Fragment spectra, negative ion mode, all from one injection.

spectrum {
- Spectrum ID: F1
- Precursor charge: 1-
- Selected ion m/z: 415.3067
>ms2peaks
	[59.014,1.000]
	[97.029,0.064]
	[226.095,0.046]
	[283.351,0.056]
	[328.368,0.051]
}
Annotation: Assigned ions: 97.029 C5H5O2-, 59.014 C2H3O2-. Best ion formula, uncertain: C23H43O6-. Elutes at 637 s. Collision energy 30.

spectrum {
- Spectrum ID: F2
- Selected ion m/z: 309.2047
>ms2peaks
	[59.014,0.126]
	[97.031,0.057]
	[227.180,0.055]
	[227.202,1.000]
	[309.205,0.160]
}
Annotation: Best ion formula, uncertain: C16H30NaO4-. This ion alone may not settle the call. Elutes at 637 s. Collision energy 30.

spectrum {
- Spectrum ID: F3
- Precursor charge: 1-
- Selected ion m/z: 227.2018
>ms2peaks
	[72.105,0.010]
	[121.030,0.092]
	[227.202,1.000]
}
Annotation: Ion formula C14H27O2-; adduct and structure open. This scan alone may not settle the call. Elutes at 638 s. Collision energy 30.

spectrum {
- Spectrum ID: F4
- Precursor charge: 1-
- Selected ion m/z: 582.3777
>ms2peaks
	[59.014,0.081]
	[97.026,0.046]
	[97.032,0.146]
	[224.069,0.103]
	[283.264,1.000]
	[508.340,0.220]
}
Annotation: Probably LPC 18:0, C26H54NO7P, as [M+CH3COO]-. Elutes at 639 s. Collision energy 30.

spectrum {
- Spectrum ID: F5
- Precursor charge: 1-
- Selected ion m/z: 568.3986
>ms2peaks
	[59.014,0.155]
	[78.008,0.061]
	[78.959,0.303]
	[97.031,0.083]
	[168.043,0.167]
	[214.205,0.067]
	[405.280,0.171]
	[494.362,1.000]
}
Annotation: Fragment formulas: 494.362 C25H53NO6P-, 78.959 O3P-. Likely formula C26H56NO6P ([M+CH3COO]-, ion C28H59NO8P-). Elutes at 640 s. Collision energy 30.

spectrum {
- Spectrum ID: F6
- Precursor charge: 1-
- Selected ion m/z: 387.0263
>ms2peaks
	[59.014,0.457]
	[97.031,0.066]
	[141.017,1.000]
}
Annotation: Probably not a sample metabolite as such: salt cluster ion, C10H15O10Na4-. Elutes at 641 s. Collision energy 30.

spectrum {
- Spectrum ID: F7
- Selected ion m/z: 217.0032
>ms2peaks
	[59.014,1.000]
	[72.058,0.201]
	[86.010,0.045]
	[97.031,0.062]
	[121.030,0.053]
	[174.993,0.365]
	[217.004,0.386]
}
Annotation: Mass differences fit C2H2O to 174.993. Fragments with one fitting formula: 59.014 C2H3O2-. Candidate ion formulas, none certain: C4H11O6P2- (66% of fragment height). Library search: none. The spectrum may be mixed. Elutes at 641 s. Collision energy 30.

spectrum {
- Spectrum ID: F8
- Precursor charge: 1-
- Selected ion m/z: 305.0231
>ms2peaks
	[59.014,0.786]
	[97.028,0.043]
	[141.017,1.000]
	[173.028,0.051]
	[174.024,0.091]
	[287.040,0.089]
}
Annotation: Probably not a sample metabolite as such: salt cluster ion, C8H12O8Na3-. Elutes at 643 s. Collision energy 30.

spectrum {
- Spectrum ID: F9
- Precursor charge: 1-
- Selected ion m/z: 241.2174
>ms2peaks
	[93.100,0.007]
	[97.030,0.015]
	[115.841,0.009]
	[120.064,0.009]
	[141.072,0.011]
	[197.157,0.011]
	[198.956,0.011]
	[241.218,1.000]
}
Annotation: Best ion formula, uncertain: C15H29O2-. Elutes at 644 s. Collision energy 30.

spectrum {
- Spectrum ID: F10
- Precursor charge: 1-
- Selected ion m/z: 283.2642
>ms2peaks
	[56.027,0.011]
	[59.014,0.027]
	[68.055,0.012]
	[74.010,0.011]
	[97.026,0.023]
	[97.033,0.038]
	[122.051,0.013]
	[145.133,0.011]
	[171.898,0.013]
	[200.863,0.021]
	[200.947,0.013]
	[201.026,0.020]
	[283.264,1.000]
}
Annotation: Best ion formula, uncertain: C18H35O2-. Elutes at 645 s. Collision energy 30.

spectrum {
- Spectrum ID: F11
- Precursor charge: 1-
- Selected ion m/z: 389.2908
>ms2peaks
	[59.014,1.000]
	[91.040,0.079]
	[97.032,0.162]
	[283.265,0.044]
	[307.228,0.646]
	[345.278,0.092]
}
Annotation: Best ion formula, uncertain: C21H41O6-. Elutes at 646 s. Collision energy 30.

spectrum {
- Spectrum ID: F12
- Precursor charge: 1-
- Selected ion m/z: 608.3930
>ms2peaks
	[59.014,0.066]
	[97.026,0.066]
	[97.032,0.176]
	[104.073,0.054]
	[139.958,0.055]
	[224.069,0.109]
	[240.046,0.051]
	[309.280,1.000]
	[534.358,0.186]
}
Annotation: Peaks explained: 534.358 C27H53NO7P-, 309.280 C20H37O2-, 224.069 C7H15NO5P-. A weak lead: LPC 20:1 or its isomer PC O-20:1, C28H56NO7P, [M+CH3COO]-. Elutes at 646 s. Collision energy 30.

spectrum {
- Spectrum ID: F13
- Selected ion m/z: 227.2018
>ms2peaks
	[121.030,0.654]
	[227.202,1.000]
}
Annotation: Likely formula C14H28O2 ([M-H]-, ion C14H27O2-). Elutes at 649 s. Collision energy 30.

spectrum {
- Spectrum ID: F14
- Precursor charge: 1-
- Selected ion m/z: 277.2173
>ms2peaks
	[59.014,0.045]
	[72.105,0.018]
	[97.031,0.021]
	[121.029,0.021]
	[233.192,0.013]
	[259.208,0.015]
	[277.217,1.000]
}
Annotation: Likely formula C18H30O2 ([M-H]-, ion C18H29O2-). Elutes at 650 s. Collision energy 30.

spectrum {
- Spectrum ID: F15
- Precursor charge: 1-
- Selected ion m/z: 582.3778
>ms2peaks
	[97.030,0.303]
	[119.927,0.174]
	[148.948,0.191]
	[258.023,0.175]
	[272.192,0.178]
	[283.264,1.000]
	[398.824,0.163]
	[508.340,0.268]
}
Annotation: A weak lead: LPC 18:0, C26H54NO7P, [M+CH3COO]-. Elutes at 651 s. Collision energy 30.

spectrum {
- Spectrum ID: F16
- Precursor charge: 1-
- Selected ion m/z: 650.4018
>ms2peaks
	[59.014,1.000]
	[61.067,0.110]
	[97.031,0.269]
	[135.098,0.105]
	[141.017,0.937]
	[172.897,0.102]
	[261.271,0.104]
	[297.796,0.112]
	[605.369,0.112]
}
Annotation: Fragments with one fitting formula: 97.031 C5H5O2-, 59.014 C2H3O2-. No confident formula. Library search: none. Elutes at 653 s. Collision energy 30.

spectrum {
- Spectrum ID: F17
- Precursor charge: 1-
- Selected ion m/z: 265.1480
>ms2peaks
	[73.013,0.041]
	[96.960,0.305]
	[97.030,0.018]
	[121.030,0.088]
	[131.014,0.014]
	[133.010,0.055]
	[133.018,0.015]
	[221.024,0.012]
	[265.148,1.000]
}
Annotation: Likely Dodecyl sulfate, CCCCCCCCCCCCOS(=O)(=O)O or a close isomer (C12H26O4S, [M-H]-). Elutes at 654 s. Collision energy 30.
Candidates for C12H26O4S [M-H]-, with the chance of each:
Dodecyl sulfate, CCCCCCCCCCCCOS(=O)(=O)O (72%)
something else (28%)

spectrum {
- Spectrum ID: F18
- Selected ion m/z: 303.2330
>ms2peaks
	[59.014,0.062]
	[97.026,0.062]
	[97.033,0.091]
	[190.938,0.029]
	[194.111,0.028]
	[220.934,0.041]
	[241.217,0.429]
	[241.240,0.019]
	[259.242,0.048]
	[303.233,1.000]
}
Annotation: Mass differences fit CO2 to 259.242. Ion formula C20H31O2-; adduct and structure open. This scan alone may not settle the call. Elutes at 656 s. Collision energy 30.

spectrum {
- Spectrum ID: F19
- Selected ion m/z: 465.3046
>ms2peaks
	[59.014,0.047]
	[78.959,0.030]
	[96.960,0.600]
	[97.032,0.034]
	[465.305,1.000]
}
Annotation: Likely cholesterol sulfate, CC(C)CCCC(C)C1CCC2C3CC=C4CC(OS(=O)(=O)O)CCC4(C)C3CCC12C or a close isomer (C27H46O4S, [M-H]-). This scan alone may not settle the call. Elutes at 657 s. Collision energy 30.
Candidates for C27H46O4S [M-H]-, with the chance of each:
cholesterol sulfate, CC(C)CCCC(C)C1CCC2C3CC=C4CC(OS(=O)(=O)O)CCC4(C)C3CCC12C (45%)
CC(CCC(C)(C)C)C1CCC2C3CC=C4CC(OS(=O)(=O)O)CCC4(C)C3CCC12C (10%)
CC(C)CCCC(C)C1CC2C3CC=C4CC(OS(=O)(=O)O)CCC4(C)C3CCC2(C)C1 (3%)
something else (42%)

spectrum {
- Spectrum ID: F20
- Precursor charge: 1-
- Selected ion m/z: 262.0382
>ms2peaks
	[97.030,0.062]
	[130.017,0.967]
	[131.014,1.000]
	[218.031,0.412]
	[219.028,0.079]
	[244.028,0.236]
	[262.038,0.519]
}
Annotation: Reads as metal adduct ion. Elutes at 657 s. Collision energy 30.

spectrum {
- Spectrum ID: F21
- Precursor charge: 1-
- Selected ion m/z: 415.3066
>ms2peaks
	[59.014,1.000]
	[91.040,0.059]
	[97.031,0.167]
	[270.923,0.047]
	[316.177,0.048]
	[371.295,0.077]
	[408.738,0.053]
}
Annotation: Best ion formula, uncertain: C23H43O6-. Elutes at 658 s. Collision energy 30.

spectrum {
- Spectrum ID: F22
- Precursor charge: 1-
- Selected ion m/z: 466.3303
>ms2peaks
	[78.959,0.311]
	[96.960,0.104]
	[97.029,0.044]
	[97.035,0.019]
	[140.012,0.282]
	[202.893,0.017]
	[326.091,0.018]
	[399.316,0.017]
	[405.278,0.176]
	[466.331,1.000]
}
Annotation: A weak lead: LPE O-18:0, C23H50NO6P, [M-H]-. Elutes at 660 s. Collision energy 30.

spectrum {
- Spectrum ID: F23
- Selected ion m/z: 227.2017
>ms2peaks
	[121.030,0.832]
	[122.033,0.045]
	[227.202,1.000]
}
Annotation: Likely formula C14H28O2 ([M-H]-, ion C14H27O2-). Elutes at 664 s. Collision energy 30.

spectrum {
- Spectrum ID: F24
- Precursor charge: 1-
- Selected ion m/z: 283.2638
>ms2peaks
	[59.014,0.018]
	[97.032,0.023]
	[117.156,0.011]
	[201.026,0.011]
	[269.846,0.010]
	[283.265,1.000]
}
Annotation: Best ion formula, uncertain: C18H35O2-. Elutes at 666 s. Collision energy 30.

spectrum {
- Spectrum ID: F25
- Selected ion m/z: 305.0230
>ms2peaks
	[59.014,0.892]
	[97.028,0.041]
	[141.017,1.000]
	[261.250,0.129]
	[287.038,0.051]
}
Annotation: Probably not a sample metabolite as such: salt cluster ion, C8H12O8Na3-. The spectrum may be mixed. Elutes at 667 s. Collision energy 30.

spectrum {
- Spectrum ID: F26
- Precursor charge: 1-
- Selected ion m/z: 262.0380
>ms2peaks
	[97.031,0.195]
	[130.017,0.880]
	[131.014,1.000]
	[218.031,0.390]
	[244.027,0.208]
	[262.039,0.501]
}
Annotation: Reads as metal adduct ion. Elutes at 668 s. Collision energy 30.

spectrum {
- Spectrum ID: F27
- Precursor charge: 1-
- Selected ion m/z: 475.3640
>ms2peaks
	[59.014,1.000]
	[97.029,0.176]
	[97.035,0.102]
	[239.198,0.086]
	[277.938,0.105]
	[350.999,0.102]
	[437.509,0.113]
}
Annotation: Candidate ion formulas, none certain: C26H51O7- (47% of fragment height). Top candidate: [M-H]- of C26H52O7. If C26H51O7-: peaks explained: 97.029 C5H5O2-, 59.014 C2H3O2-. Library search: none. Elutes at 669 s. Collision energy 30.

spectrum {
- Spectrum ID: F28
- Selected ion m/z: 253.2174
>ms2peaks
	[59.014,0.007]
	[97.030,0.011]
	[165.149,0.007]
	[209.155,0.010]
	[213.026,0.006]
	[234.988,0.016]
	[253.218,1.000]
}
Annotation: Best ion formula, uncertain: C16H29O2-. Elutes at 671 s. Collision energy 30.

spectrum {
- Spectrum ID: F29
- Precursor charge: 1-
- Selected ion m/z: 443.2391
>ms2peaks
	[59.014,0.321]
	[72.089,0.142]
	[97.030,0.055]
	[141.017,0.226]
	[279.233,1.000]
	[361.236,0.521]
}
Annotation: A weak lead: FA 22:5, C22H34O2, [M+CF3COO]-. This ion alone may not settle the call. Elutes at 672 s. Collision energy 30.

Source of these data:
Sample origin: Mus musculus
Acquired on: Thermo Q Exactive Plus Orbitrap
Preparation in this study: Cell pellets extracted with methyl-tert-butyl ether in HCl/methanol with SPLASH lipid standards; organic phase dried. Reversed-phase C18 LC (Vanquish Horizon), Q Exactive Plus, positive and negative modes, ddMS2.
Material: Neuro2A cells
Method: negative ionization, reversed phase lipidomics
Time: 48 hours after transfection
Strain: N2A Piezo1 knockout cell line
Run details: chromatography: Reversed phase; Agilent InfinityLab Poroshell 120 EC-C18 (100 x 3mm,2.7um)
Data set: Analysis of lipid profiles of N2A-Pz1-KO cells expressing tdTOMATO-vector (mock), TMEM120A, or TMEM120B
